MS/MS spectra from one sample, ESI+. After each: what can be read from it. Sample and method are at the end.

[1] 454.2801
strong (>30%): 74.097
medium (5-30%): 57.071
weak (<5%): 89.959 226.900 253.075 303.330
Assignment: Best ion formula, uncertain: C24H40NO7+. A better scan would help confirm this. Eluted at 477 s.
Annotated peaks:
  74.097: C4H12N+
  57.071: C4H9+

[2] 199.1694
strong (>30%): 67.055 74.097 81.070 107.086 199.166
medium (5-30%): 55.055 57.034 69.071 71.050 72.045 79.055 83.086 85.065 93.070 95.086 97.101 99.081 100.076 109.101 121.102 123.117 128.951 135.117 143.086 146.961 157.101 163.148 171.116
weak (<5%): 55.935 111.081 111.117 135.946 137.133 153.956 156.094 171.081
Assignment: Ion C12H23O2+, likely [M+H]+ of C12H22O2; structure open. Eluted at 477 s.
Annotated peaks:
  163.148: C12H19+ (2 H2O lost)
  135.117: C10H15+ (C2H8O2 lost)
  123.117: C9H15+ (C3H8O2 lost)
  121.102: C9H13+ (C3H10O2 lost)
  109.101: C8H13+ (C4H10O2 lost)
  107.086: C8H11+ (C4H12O2 lost)
  99.081: C6H11O+
  97.101: C7H13+
  95.086: C7H11+
  93.070: C7H9+
  85.065: C5H9O+
  83.086: C6H11+
  81.070: C6H9+
  79.055: C6H7+
  71.050: C4H7O+
  69.071: C5H9+
  67.055: C5H7+
  57.034: C3H5O+
  55.055: C4H7+

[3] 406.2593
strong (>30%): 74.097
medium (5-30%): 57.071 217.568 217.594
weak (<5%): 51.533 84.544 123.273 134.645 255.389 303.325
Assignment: Best ion formula, uncertain: C23H36NO5+. Eluted at 483 s.
Annotated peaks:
  74.097: C4H12N+
  57.071: C4H9+

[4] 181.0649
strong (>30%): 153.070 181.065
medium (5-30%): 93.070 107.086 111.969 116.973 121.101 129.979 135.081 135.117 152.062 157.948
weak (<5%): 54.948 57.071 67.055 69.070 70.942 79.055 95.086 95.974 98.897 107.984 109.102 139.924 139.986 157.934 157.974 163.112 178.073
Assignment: Ion formula C13H9O+; adduct and structure open. A better scan would help confirm this. Eluted at 484 s.
Annotated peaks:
  181.065: C13H9O+ (precursor)
  153.070: C12H9+ (CO lost)
  152.062: C12H8+•
Possible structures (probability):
  Fluorenone, O=C1c2ccccc2-c2ccccc21 as [M+H]+, p=0.22
  2-phenylbenzoic acid, O=C(O)c1ccccc1-c1ccccc1 as [M+H-H2O]+, p=0.03
  not listed, p=0.75

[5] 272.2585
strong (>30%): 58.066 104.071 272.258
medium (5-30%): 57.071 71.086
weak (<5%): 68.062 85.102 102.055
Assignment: Likely 2-(Dodecyldimethylammonio)acetate, CCCCCCCCCCCC[N+](C)(C)CC(=O)[O-] or a close isomer (C16H33NO2, [M+H]+). Class: Carboxylic acids and derivatives. Eluted at 485 s.
Annotated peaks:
  272.258: C16H34NO2+ (precursor)
  104.071: C4H10NO2+
  85.102: C6H13+
  71.086: C5H11+
  58.066: C3H8N+
  57.071: C4H9+
Possible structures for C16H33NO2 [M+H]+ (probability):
  2-(Dodecyldimethylammonio)acetate, CCCCCCCCCCCC[N+](C)(C)CC(=O)[O-], p=0.82
  not listed, p=0.18

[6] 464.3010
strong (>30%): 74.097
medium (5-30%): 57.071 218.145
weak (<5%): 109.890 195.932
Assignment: Best ion formula, uncertain: C26H42NO6+. A better scan would help confirm this. Eluted at 486 s.
Annotated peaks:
  57.071: C4H9+

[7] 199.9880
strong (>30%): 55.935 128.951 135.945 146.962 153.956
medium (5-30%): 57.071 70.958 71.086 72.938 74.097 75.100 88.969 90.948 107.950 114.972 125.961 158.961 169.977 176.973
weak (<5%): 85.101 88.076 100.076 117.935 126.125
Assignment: Reads as inorganic or metal-containing ion. Eluted at 486 s.

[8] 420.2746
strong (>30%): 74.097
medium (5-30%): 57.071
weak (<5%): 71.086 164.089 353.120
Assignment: Best ion formula, uncertain: C24H38NO5+. Another ion of the same compound would help confirm this. Eluted at 486 s.
Annotated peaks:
  74.097: C4H12N+
  57.071: C4H9+

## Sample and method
Source given for the study: environmental samples
Acquired on: Q Exactive
Material: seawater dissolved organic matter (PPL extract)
Method: LC-MS/MS positive mode, Q Exactive
Setting: shipboard incubation experiment
Study: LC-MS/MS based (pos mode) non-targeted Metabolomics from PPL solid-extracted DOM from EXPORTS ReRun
Tags: dom, EXPORTS, Marine Metabolomics
